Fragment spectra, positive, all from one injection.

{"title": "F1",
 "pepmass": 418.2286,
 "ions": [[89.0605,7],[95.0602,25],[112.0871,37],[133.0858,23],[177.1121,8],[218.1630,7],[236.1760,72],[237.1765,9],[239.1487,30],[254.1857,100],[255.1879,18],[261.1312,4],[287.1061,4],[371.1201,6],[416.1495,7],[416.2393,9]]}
Tentative composition C16H36NO11+. Another ion of the same compound would help confirm this. Observed at 61 s.

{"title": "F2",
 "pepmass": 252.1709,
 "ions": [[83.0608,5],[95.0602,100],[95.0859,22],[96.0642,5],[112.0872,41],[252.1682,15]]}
Ranked ion formulas (unconfirmed): C13H22N3O2+ (91% of fragment height). The first would be C13H21N3O2 as [M+H]+. Assuming C13H22N3O2+: main product ions: 112.0872 C5H10N3+, 95.0859 C7H11+, 95.0602 C5H7N2+, 83.0608 C4H7N2+. Observed at 61 s.

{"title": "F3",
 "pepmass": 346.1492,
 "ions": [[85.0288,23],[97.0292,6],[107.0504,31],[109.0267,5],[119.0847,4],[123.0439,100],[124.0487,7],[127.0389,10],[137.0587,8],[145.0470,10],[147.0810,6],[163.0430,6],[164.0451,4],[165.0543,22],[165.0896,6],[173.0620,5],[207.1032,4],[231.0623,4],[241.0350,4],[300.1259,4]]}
By mass alone: 127.0389 C6H7O3+, 123.0439 C7H7O2+, 85.0288 C4H5O2+. Observed at 85 s.

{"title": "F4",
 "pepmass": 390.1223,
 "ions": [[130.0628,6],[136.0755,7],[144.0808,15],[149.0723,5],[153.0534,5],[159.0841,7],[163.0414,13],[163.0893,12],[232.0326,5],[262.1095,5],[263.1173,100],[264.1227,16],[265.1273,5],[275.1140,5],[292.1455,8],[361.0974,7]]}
By mass alone: 144.0808 C10H10N+, 136.0755 C8H10NO+. Observed at 90 s.

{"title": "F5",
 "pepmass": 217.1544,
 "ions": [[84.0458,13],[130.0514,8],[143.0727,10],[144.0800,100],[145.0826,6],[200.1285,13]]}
Tentative composition C10H21N2O3+. This spectrum alone may not be enough to confirm it. Some main peaks are unassigned, so the spectrum may be mixed. Observed at 95 s.

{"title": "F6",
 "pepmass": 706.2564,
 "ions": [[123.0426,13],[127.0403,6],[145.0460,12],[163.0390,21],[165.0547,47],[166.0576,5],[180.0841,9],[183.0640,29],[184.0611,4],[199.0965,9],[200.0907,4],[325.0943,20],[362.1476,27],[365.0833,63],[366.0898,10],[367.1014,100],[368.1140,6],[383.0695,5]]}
Tentative composition C30H44NO18+. Estimated probability 0.65. Observed at 102 s.
Assigned peaks: 163.0390 = C9H7O3+; 165.0547 = C9H9O3+; 199.0965 = C10H15O4+; 325.0943 = C18H15NO5+•; 367.1014 = C17H19O9+; 368.1140 = C20H18NO6+

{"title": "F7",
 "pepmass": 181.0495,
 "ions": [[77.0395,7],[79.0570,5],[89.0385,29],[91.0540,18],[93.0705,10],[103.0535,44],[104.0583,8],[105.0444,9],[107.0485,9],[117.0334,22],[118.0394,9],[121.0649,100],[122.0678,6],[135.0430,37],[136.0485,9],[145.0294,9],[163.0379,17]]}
[M+H]+ of C9H8O4; best candidate, uncertain: Caffeic acid, O=C(O)C=Cc1ccc(O)c(O)c1. Estimated probability 0.51. Observed at 105 s.
Chance of each structure for C9H8O4 [M+H]+: Caffeic acid, O=C(O)C=Cc1ccc(O)c(O)c1 (0.51); none of these (0.49)
Assigned peaks: 77.0395 = C6H5+; 89.0385 = C7H5+; 91.0540 = C7H7+; 93.0705 = C7H9+; 103.0535 = C8H7+; 107.0485 = C7H7O+; 117.0334 = C8H5O+; 135.0430 = C8H7O2+; 163.0379 = C9H7O3+

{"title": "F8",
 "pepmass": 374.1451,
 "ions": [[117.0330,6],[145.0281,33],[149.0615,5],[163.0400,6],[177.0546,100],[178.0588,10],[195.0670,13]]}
Tentatively COc1cc(C=CC(=O)O)ccc1OC1OC(CO)C(O)C(O)C1O or a related isomer (C16H20O9, [M+NH4]+). Estimated probability 0.53. Observed at 120 s.
Chance of each structure for C16H20O9 [M+NH4]+: COc1cc(C=CC(=O)O)ccc1OC1OC(CO)C(O)C(O)C1O (0.36); Feruloyl Hexoside, COc1cc(C=CC(=O)OC2OC(CO)C(O)C(O)C2O)ccc1O (0.12); none of these (0.52)
Assigned peaks: 117.0330 = C8H5O+; 145.0281 = C9H5O2+; 177.0546 = C10H9O3+; 195.0670 = C13H9NO+•

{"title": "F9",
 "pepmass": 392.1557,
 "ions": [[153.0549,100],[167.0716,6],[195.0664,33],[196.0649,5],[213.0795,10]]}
Tentative composition C16H26NO10+. Another ion of the same compound would help confirm this. Estimated probability 0.74. Observed at 123 s.
Assigned peaks: 153.0549 = C8H9O3+

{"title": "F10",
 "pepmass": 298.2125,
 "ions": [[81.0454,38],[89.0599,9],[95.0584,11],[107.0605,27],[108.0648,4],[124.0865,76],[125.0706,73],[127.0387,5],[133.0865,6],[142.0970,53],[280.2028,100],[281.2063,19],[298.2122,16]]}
Ion C15H28N3O3+, likely [M+H]+ of C15H27N3O3; structure open. Estimated probability 0.72. Observed at 129 s.
Assigned peaks: 81.0454 = C4H5N2+; 107.0605 = C6H7N2+; 124.0865 = C6H10N3+; 125.0706 = C6H9N2O+; 127.0387 = C6H7O3+; 142.0970 = C6H12N3O+; 280.2028 = C15H26N3O2+; 298.2122 = precursor

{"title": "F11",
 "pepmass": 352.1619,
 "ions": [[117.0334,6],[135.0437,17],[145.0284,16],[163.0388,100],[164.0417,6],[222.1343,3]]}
No confident match or formula. Observed at 133 s.

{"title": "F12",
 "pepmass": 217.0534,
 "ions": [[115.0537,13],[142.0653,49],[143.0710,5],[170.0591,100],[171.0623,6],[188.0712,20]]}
Ranked ion formulas (unconfirmed): C10H9N4S+ (70% of fragment height). By mass alone: 142.0653 C10H8N+, 115.0537 C9H7+. Observed at 151 s.

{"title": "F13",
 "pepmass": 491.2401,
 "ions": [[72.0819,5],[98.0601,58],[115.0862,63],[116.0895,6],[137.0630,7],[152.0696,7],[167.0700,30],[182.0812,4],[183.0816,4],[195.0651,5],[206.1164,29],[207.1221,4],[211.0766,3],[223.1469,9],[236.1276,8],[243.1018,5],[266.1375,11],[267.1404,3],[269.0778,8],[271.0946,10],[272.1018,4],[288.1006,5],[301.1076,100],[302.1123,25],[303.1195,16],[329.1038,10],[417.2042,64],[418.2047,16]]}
By mass alone: 115.0862 C5H11N2O+, 98.0601 C5H8NO+. Observed at 160 s.

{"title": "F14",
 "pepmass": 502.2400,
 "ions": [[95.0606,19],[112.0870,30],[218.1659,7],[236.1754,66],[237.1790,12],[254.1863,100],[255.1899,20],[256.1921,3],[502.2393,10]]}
Tentative composition C22H36N3O10+. Estimated probability 0.50. Observed at 174 s.
Assigned peaks: 95.0606 = C5H7N2+; 112.0870 = C5H10N3+; 218.1659 = C13H20N3+; 236.1754 = C13H22N3O+; 254.1863 = C13H24N3O2+; 502.2393 = precursor

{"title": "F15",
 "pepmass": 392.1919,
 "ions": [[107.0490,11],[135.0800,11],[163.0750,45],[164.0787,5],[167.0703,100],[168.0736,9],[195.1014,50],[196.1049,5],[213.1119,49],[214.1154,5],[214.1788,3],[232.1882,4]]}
Tentatively Dihydrosyringin, COc1cc(CCCO)cc(OC)c1OC1OC(CO)C(O)C(O)C1O or a related isomer (C17H26O9, [M+NH4]+). Estimated probability 0.60. Observed at 190 s.
Chance of each structure for C17H26O9 [M+NH4]+: Dihydrosyringin, COc1cc(CCCO)cc(OC)c1OC1OC(CO)C(O)C(O)C1O (0.60); none of these (0.40)
Assigned peaks: 107.0490 = C7H7O+; 135.0800 = C9H11O+; 163.0750 = C10H11O2+; 167.0703 = C9H11O3+; 195.1014 = C11H15O3+; 213.1119 = C11H17O4+

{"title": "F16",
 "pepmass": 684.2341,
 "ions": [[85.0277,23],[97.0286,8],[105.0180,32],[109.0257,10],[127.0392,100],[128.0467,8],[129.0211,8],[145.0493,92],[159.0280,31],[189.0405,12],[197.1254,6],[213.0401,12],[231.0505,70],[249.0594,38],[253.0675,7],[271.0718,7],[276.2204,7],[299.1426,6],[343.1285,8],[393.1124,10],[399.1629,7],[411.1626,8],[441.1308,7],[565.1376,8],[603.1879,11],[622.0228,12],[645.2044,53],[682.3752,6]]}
Ion C27H42NO19+, likely [M+NH4]+ of C27H38O19; structure open. Estimated probability 0.84. Observed at 192 s.
Assigned peaks: 85.0277 = C4H5O2+; 97.0286 = C5H5O2+; 105.0180 = C3H5O4+; 127.0392 = C6H7O3+; 145.0493 = C6H9O4+; 159.0280 = C6H7O5+; 213.0401 = C9H9O6+; 231.0505 = C9H11O7+; 249.0594 = C9H13O8+; 299.1426 = C22H19O+; 399.1629 = C19H27O9+; 565.1376 = C22H29O17+

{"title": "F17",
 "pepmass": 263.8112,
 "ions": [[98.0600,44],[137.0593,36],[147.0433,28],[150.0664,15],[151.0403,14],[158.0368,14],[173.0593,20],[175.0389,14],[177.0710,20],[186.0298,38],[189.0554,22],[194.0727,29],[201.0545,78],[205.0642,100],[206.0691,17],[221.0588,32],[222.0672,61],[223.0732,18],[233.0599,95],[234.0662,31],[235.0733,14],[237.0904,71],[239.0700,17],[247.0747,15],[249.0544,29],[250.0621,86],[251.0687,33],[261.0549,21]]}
No confident match or formula. Observed at 194 s.

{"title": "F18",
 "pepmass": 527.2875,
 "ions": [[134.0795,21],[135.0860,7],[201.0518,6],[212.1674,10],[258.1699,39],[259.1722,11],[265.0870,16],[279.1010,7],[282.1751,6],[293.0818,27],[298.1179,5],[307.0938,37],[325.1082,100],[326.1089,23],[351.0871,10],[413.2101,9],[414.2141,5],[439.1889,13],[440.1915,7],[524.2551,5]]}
Tentative composition C28H39N4O6+. Estimated probability 0.57. Observed at 195 s.
Chance of each structure for C28H38N4O6 [M+H]+: COc1cc(C2Oc3c(OC)cc(C=CC(=O)NCCCCN)cc3C2C(=O)NCCCCN)ccc1O (in silico) (0.19); none of these (0.81)
Assigned peaks: 258.1699 = C13H24NO4+; 279.1010 = C18H15O3+; 293.0818 = C18H13O4+; 298.1179 = C16H16N3O3+; 307.0938 = C17H13N3O3+•; 325.1082 = C19H17O5+

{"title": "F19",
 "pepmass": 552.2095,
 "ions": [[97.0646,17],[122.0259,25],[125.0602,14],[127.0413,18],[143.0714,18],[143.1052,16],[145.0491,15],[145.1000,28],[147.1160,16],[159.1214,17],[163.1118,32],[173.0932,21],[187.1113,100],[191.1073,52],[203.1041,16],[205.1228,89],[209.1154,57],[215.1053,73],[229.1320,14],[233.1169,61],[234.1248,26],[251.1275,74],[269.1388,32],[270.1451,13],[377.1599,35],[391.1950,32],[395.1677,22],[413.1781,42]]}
Ion C23H38NO12S+, likely [M+H]+ of C23H37NO12S; structure open. Estimated probability 0.71. Observed at 197 s.
Assigned peaks: 97.0646 = C6H9O+; 125.0602 = C7H9O2+; 127.0413 = C9H5N+•; 145.0491 = C6H9O4+; 147.1160 = C11H15+; 163.1118 = C11H15O+; 187.1113 = C13H15O+; 191.1073 = C12H15O2+; 205.1228 = C13H17O2+; 233.1169 = C14H17O3+; 234.1248 = C14H18O3+•; 251.1275 = C14H19O4+; 269.1388 = C14H21O5+; 377.1599 = C20H25O7+

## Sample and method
Organism or sample type: Solanum lycopersicum
MS platform: maXis
Organic: yes
Time: day 4
Method: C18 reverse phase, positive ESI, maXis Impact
Setting: Grocery Store
Material: tomato fruit
Strain: cherry tomato
Treatment: fresh
Extract: ethanol-water (19:1)
Title: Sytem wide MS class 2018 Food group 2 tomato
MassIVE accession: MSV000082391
